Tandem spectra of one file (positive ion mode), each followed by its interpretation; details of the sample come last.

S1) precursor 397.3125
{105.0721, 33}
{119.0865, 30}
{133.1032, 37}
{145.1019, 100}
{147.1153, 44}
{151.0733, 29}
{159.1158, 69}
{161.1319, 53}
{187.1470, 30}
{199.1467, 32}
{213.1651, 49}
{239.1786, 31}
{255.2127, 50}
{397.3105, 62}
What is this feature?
Best ion formula, uncertain: C27H41O2+. Confidence 0.86. RT = 8.5 min

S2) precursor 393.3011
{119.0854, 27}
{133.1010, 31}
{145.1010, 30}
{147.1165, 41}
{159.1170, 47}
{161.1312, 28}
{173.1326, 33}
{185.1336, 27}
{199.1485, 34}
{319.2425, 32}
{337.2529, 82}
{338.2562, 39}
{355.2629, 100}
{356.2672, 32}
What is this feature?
Peaks explained: 199.1485 C15H19+, 173.1326 C13H17+, 159.1170 C12H15+, 147.1165 C11H15+, 145.1010 C11H13+, 133.1010 C10H13+. The ion is C24H41O4+. Confidence 1.00. RT = 7.7 min

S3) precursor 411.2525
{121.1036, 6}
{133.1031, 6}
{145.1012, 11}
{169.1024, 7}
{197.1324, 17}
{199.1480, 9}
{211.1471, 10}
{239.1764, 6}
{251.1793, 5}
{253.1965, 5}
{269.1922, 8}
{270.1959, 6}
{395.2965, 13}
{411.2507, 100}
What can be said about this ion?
Best ion formula, uncertain: C24H36NaO4+. A better scan would help confirm this. Confidence 0.75. RT = 8.0 min

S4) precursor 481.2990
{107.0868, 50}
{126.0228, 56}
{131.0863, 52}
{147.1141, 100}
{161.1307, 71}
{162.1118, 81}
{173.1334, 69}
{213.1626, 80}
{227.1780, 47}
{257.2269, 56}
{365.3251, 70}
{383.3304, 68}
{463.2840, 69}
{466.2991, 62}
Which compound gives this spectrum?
Precursor loses H2O to 463.2840. Ion C27H45O5S+, likely [M+H-2H2O]+ of C27H48O7S; structure open. Class: Steroids and steroid derivatives. A better scan would help confirm this. Confidence 0.82. RT = 7.6 min

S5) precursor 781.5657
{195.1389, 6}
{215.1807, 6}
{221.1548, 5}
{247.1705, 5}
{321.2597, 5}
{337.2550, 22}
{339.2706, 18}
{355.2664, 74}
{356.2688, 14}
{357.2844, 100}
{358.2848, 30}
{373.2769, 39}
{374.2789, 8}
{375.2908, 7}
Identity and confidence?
The ion is C48H77O8+. Class: Steroids and steroid derivatives. Confidence 0.98. RT = 8.4 min

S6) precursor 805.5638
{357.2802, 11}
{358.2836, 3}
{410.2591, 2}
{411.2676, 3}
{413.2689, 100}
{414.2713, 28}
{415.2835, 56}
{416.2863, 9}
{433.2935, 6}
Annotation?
Tentatively CC(CCC(=O)O)C1CCC2C3C(O)CC4CC(OC(=O)CCC(C)C5CCC6C7C(O)CC8CC(O)CCC8(C)C7CC(O)C56C)CCC4(C)C3CCC12C or a related isomer (C48H78O8, [M+Na]+). This ion alone may not settle the call. Confidence 0.50. RT = 8.4 min

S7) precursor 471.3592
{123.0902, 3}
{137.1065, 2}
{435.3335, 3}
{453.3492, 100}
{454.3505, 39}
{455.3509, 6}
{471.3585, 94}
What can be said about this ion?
Precursor loses H2O to 453.3492. Best ion formula, uncertain: C29H47N2O3+. A better scan would help confirm this. Confidence 0.82. RT = 8.2 min

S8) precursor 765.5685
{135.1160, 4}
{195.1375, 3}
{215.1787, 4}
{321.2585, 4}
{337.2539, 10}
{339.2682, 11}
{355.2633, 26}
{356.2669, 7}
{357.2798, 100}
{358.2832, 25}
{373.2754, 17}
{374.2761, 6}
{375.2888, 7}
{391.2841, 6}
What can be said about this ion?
Best ion formula, uncertain: C48H77O7+. A better scan would help confirm this. Confidence 0.71. RT = 7.7 min

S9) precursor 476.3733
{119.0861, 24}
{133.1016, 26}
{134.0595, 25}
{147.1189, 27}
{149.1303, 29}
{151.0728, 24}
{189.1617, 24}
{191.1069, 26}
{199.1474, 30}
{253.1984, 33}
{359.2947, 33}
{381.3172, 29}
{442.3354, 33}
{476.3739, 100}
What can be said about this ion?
Best ion formula, uncertain: C29H50NO4+. A better scan would help confirm this. Confidence 0.86. RT = 7.6 min

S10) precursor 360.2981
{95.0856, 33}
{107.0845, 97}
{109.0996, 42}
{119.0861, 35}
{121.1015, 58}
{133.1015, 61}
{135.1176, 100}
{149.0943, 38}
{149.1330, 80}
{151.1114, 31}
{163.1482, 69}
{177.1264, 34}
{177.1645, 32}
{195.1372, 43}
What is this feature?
Best ion formula, uncertain: C24H39O2+. The selected precursor is its M+1 isotope peak. Confidence 0.85. RT = 8.0 min

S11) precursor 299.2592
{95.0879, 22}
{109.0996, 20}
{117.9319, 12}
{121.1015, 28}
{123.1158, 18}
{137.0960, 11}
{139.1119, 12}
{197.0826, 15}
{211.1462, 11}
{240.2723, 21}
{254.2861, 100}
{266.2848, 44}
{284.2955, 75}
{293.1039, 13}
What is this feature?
Best ion formula, uncertain: C18H35O3+. Much of the strong signal is not assigned to this ion. RT = 8.7 min

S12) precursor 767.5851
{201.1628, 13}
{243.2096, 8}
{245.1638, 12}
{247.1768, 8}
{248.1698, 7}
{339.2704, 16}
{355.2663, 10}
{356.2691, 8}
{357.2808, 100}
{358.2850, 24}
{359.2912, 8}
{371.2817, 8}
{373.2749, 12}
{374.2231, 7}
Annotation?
Ion C48H79O7+, likely [M+H]+ of C48H78O7; structure open. Confidence 0.84. RT = 8.4 min.
Ranked candidates for C48H78O7 [M+H]+: CC(CCC(=O)OC1CCC2(C)C(C1)CC(O)C1C2CCC2(C)C(C(C)CCC(=O)O)CCC12)C1CCC2C3C(O)CC4CC(O)CCC4(C)C3CCC12C: 0.07; CC(CCC(=O)OC(=O)CCC(C)C1CCC2C3C(O)CC4CC(O)CCC4(C)C3CCC12C)C1CCC2C3C(O)CC4CC(O)CCC4(C)C3CCC12C: 0.06; CC(CCC(=O)OC1CCC2(C)C(CCC3C2CC(O)C2(C)C(C(C)CCC(=O)O)CCC32)C1)C1CCC2C3CCC4CC(O)CCC4(C)C3CC(O)C12C: 0.04; CC(CCC(=O)O)C1CCC2C3C(O)CC4CC(OC(=O)CCC(C)C5CCC6C7CCC8CC(O)CCC8(C)C7CC(O)C56C)CCC4(C)C3CCC12C: 0.04; not listed: 0.79

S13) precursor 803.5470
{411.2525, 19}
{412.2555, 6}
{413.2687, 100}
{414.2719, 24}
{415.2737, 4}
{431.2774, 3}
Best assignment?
The ion is C48H76NaO8+. A better scan would help confirm this. Confidence 0.97. RT = 7.9 min

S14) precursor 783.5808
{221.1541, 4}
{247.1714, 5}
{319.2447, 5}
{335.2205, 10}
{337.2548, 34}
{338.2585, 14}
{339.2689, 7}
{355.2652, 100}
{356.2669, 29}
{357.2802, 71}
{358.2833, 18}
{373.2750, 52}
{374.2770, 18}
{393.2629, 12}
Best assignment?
Tentatively CC(CCC(=O)O)C1CCC2C3C(O)CC4CC(OC(=O)CCC(C)C5CCC6C7C(O)CC8CC(O)CCC8(C)C7CC(O)C56C)CCC4(C)C3CCC12C or a related isomer (C48H78O8, [M+H]+). Confidence 0.51. RT = 8.5 min.
Ranked candidates for C48H78O8 [M+H]+: CC(CCC(=O)O)C1CCC2C3C(O)CC4CC(OC(=O)CCC(C)C5CCC6C7C(O)CC8CC(O)CCC8(C)C7CC(O)C56C)CCC4(C)C3CCC12C: 0.21; CC(CCC(=O)OC1CCC2(C)C(C1)CC(O)C1C2CC(O)C2(C)C(C(C)CCC(=O)O)CCC12)C1CCC2C3CCC4CC(O)CCC4(C)C3CC(O)C12C: 0.10; CC(CCC(=O)OC1CCC2(C)C(C1)CC(O)C1C2CC(O)C2(C)C(C(C)CCC(=O)O)CCC12)C1CCC2C3C(O)CC4CC(O)CCC4(C)C3CCC12C: 0.07; not listed: 0.62

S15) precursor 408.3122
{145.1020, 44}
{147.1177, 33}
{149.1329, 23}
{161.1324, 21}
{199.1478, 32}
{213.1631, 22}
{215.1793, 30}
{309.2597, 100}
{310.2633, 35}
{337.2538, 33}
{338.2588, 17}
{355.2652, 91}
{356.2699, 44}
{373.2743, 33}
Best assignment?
Precursor loses H2O + NH3 to 373.2743. Tentatively 12-Ketolithocholic acid, CC(CCC(=O)O)C1CCC2C3CCC4CC(O)CCC4(C)C3CC(=O)C12C (C24H38O4, [M+NH4]+). Class: Steroids and steroid derivatives. Confidence 0.56. RT = 7.9 min.
Ranked candidates for C24H38O4 [M+NH4]+: 12-Ketolithocholic acid, CC(CCC(=O)O)C1CCC2C3CCC4CC(O)CCC4(C)C3CC(=O)C12C: 0.56; 7beta-Hydroxy-12-oxo-5beta-cholan-24-oic Acid, CC(CCC(=O)O)C1CCC2C3C(O)CC4CCCCC4(C)C3CC(=O)C12C: 0.07; 3a,7k-chenodeoxy-cholic-acid, CC(CCC(=O)O)C1CCC2C3C(=O)CC4CC(O)CCC4(C)C3CCC12C: 0.06; not listed: 0.31

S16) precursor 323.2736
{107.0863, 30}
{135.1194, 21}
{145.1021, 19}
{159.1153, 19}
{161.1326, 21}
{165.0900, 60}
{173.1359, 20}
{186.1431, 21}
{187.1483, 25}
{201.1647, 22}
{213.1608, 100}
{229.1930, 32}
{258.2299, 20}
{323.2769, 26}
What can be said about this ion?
Small ions: 107.0863 C8H11+. RT = 8.0 min

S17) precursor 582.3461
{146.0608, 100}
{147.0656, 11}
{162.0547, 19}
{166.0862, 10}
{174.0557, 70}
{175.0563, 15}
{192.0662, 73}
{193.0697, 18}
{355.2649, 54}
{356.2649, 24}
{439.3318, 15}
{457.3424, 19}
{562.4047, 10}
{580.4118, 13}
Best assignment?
Formula candidates: C34H48NO7+, score 0.22. RT = 8.6 min

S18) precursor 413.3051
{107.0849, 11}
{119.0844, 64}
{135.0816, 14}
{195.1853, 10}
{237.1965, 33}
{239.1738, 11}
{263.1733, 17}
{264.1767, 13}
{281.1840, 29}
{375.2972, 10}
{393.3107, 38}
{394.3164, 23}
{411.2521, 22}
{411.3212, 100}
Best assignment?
Best ion formula, uncertain: C27H41O3+. A better scan would help confirm this. Much of the strong signal is not assigned to this ion. RT = 8.1 min

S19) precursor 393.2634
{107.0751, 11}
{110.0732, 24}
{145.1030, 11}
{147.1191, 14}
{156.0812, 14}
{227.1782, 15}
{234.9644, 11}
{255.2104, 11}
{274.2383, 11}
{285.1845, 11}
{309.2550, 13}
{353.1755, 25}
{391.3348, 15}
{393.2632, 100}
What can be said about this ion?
Best ion formula, uncertain: C21H38NaO5+. This spectrum alone may not be enough to confirm it. RT = 8.6 min

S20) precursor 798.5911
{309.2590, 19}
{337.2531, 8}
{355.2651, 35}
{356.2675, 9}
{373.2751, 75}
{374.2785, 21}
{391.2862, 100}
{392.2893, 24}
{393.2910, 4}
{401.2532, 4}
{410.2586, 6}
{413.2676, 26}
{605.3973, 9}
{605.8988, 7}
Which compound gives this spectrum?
Best ion formula, uncertain: C48H80NO8+. This ion alone may not settle the call. Confidence 0.74. RT = 7.8 min

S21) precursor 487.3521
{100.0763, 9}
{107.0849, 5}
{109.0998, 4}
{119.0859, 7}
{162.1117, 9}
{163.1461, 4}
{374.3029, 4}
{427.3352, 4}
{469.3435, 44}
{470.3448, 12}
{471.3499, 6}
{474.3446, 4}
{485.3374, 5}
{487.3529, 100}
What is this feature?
Precursor loses H2O to 469.3435. Best ion formula, uncertain: C29H47N2O4+. A better scan would help confirm this. Confidence 0.84. RT = 8.0 min

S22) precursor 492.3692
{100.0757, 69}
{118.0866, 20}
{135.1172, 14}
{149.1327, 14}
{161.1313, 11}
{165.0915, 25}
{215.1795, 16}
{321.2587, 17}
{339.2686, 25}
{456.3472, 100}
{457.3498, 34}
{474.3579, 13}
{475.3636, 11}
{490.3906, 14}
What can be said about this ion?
Precursor loses H2O to 474.3579, 2 H2O to 456.3472. Tentatively Val-DCA, CC(C)C(NC(=O)CCC(C)C1CCC2C3CCC4CC(O)CCC4(C)C3CC(O)C12C)C(=O)O or a related isomer (C29H49NO5, [M+H]+). Confidence 0.68. RT = 7.7 min

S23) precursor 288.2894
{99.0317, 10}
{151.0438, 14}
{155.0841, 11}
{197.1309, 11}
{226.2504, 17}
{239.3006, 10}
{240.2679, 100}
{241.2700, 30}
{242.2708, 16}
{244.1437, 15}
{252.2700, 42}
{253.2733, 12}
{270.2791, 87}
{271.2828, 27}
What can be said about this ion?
Precursor loses H2O to 270.2791. Best ion formula, uncertain: C17H38NO2+. Confidence 0.78. RT = 8.1 min

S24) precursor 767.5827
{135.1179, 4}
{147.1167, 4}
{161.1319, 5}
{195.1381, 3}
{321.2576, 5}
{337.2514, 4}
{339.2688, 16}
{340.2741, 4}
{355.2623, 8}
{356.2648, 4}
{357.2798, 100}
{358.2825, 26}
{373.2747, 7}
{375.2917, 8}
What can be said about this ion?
Peaks explained: 375.2917 C24H39O3+, 357.2798 C24H37O2+, 355.2623 C24H35O2+, 339.2688 C24H35O+. Tentatively CC(CCC(=O)OC1CCC2(C)C(CCC3C2CC(O)C2(C)C(C(C)CCC(=O)O)CCC32)C1)C1CCC2C3CCC4CC(O)CCC4(C)C3CC(O)C12C or a related isomer (C48H78O7, [M+H]+). Confidence 0.52. RT = 7.8 min.
Ranked candidates for C48H78O7 [M+H]+: CC(CCC(=O)OC1CCC2(C)C(C1)CC(O)C1C2CCC2(C)C(C(C)CCC(=O)O)CCC12)C1CCC2C3C(O)CC4CC(O)CCC4(C)C3CCC12C: 0.12; CC(CCC(=O)OC1CCC2(C)C(CCC3C2CC(O)C2(C)C(C(C)CCC(=O)O)CCC32)C1)C1CCC2C3CCC4CC(O)CCC4(C)C3CC(O)C12C: 0.08; CC(CCC(=O)O)C1CCC2C3C(O)CC4CC(OC(=O)CCC(C)C5CCC6C7CCC8CC(O)CCC8(C)C7CC(O)C56C)CCC4(C)C3CCC12C: 0.03; CC(CCC(=O)OC1CCC2(C)C(C1)CC(O)C1C2CCC2(C)C(C(C)CCC(=O)O)CCC12)C1CCC2C3CC(O)C4CC(O)CCC4(C)C3CCC12C: 0.03; CC(CCC(=O)OC1CC2CC(O)CCC2(C)C2CCC3(C)C(C(C)CCC(=O)O)CCC3C12)C1CCC2C3C(O)CC4CC(O)CCC4(C)C3CCC12C: 0.03; not listed: 0.71

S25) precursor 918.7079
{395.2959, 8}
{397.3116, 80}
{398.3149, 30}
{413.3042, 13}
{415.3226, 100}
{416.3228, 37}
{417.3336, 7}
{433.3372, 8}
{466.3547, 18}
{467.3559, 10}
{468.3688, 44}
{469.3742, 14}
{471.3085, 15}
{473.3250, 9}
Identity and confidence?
Best ion formula, uncertain: C54H96NO10+. This ion alone may not settle the call. Confidence 0.89. RT = 8.6 min

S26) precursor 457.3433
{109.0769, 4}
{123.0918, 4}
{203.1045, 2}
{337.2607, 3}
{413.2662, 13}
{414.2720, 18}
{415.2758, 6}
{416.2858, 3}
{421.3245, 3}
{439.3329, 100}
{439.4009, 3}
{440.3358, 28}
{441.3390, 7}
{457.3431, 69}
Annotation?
Precursor loses H2O to 439.3329. Ion C28H45N2O3+, likely [M+H]+ of C28H44N2O3; structure open. Confidence 0.83. RT = 7.8 min

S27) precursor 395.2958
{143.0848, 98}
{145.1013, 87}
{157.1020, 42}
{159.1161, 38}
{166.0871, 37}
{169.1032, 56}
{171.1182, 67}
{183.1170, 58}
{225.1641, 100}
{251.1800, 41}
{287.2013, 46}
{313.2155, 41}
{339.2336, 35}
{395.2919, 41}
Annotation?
Precursor loses C4H8 to 339.2336. Main product ions: 225.1641 C17H21+, 183.1170 C14H15+, 171.1182 C13H15+, 169.1032 C13H13+, 145.1013 C11H13+, 143.0848 C11H11+. Best ion formula, uncertain: C27H39O2+. Confidence 0.54. RT = 8.0 min

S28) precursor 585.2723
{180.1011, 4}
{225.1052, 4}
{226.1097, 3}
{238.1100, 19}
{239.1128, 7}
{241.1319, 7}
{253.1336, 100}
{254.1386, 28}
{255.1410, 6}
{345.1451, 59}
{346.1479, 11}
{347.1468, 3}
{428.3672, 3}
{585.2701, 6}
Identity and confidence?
Best ion formula, uncertain: C33H37N4O6+. A better scan would help confirm this. Confidence 0.77. RT = 8.2 min.
Ranked candidates for C33H36N4O6 [M+H]+: C=Cc1c(Cc2[nH]c(C=C3NC(=O)C(C)=C3CCC(=O)O)c(C)c2C=C)[nH]c(C=C2NC(=O)C(C)=C2CCC(=O)O)c1C: 0.04; C=Cc1c(Cc2[nH]c(C=C3NC(=O)C(CCC(=O)O)=C3C)c(C)c2C=C)[nH]c(C=C2NC(=O)C(CCC(=O)O)=C2C)c1C: 0.03; C=CC1=C(C)C(=O)NC1=Cc1[nH]c(Cc2[nH]c(C=C3NC(=O)C(C)=C3C=C)c(C)c2CCC(=O)O)c(CCC(=O)O)c1C: 0.03; C=C=c1c(C)c(O)[nH]c1=Cc1[nH]c(Cc2[nH]c(C=c3[nH]c(O)c(C)c3=C=C)c(C)c2CCC(=O)O)c(CCC(=O)O)c1C: 0.03; not listed: 0.87

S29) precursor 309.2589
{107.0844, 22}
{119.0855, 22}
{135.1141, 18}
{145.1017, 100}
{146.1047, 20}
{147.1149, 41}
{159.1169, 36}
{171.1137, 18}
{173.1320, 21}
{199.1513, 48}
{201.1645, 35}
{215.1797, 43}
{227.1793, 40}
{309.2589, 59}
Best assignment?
Best ion formula, uncertain: C23H33+. May be an in-source fragment. RT = 7.8 min

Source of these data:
The study covers: Homo sapiens, Rattus norvegicus
Instrument: maXis
Preparation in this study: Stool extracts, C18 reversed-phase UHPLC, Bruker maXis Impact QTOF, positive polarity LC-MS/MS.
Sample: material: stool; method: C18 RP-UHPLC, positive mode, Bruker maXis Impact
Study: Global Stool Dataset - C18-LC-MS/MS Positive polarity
